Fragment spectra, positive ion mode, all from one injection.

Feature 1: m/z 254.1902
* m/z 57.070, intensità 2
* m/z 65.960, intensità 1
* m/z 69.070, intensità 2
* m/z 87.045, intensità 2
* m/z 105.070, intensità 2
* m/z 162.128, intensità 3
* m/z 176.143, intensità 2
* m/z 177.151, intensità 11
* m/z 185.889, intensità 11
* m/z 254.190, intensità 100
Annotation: Best ion formula, uncertain: C18H24N+. tR 458 s.
Peak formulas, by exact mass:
  254.190 precursor
  177.151 C12H19N+•
  176.143 C12H18N+
  162.128 C11H16N+
  105.070 C8H9+
  69.070 C5H9+
  57.070 C4H9+

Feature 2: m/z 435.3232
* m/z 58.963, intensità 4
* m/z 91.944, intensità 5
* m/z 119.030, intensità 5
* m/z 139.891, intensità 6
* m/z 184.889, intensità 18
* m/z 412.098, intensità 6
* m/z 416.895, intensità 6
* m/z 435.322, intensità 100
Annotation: Best ion formula, uncertain: C28H44NaO2+. tR 497 s.

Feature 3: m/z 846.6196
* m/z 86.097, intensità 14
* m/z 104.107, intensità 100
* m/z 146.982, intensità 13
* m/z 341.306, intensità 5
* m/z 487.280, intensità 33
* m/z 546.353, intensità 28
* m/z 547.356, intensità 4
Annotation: Low-mass fragments fit 104.107 C5H14NO+, 86.097 C5H12N+. Commonly read as 104.107 (choline), though other structures fit. tR 415 s.

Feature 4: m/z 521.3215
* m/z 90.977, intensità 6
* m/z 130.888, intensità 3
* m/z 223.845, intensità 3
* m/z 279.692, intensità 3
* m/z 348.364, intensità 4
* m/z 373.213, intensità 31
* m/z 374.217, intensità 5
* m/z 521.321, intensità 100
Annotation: Formula candidates: C28H45N2O7+, score 0.10. tR 471 s.

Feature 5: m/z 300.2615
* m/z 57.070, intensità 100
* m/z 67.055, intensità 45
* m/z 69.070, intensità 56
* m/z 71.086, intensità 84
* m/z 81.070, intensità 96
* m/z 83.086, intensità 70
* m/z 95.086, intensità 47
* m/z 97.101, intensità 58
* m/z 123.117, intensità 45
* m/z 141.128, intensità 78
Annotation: Ion C18H35O3+, likely [M+H]+ of C18H34O3; structure open. What was isolated is the M+1 isotope of that ion. tR 486 s.

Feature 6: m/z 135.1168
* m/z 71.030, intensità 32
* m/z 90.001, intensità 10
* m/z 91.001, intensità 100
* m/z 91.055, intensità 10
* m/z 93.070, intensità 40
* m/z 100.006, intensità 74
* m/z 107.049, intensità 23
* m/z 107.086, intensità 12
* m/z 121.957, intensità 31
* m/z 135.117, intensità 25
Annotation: Best ion formula, uncertain: C10H15+. Possibly formed in the source. Much of the strong signal is not assigned to this ion. tR 451 s.

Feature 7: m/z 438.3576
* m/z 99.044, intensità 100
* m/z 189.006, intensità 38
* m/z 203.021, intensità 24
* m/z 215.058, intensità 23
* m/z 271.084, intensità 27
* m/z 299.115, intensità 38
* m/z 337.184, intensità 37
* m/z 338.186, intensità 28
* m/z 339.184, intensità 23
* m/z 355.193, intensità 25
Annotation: Best ion formula, uncertain: C26H48NO4+. Much of the strong signal is not assigned to this ion. tR 414 s.

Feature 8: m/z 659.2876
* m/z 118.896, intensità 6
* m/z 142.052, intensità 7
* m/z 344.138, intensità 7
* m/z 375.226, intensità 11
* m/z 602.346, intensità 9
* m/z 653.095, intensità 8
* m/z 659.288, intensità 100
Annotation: [M+Na]+ of C33H50O8P2; best candidate, uncertain: CC(C)(C)c1ccc(OP2(=O)OCC3(CO2)COP(=O)(Oc2ccc(C(C)(C)C)cc2C(C)(C)C)OC3)c(C(C)(C)C)c1. Another ion of the same compound would help confirm this. tR 484 s.
Peak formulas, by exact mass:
  659.288 precursor
  375.226 C17H37NaO5P+

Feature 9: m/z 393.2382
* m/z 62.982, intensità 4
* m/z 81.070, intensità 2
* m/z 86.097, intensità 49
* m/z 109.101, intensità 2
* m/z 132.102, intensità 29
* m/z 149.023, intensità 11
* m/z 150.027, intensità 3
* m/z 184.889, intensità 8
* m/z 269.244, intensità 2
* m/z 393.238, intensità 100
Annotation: Best ion formula, uncertain: C21H33N2O5+. tR 468 s.
Peak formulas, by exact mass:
  393.238 precursor
  149.023 C8H5O3+
  132.102 C6H14NO2+
  109.101 C8H13+
  86.097 C5H12N+
  81.070 C6H9+

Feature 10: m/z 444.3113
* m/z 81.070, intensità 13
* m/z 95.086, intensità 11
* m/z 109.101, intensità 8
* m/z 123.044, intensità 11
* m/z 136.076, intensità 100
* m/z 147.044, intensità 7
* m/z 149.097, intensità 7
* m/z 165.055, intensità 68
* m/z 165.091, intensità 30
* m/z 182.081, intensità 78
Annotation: Tentatively the lipid FA 18:2 amide of tyrosine (C27H41NO4, [M+H]+). tR 423 s.
Peak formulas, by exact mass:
  182.081 C9H12NO3+
  165.091 C10H13O2+
  165.055 C9H9O3+
  149.097 C10H13O+
  147.044 C9H7O2+
  136.076 C8H10NO+
  123.044 C7H7O2+
  109.101 C8H13+
  95.086 C7H11+
  81.070 C6H9+
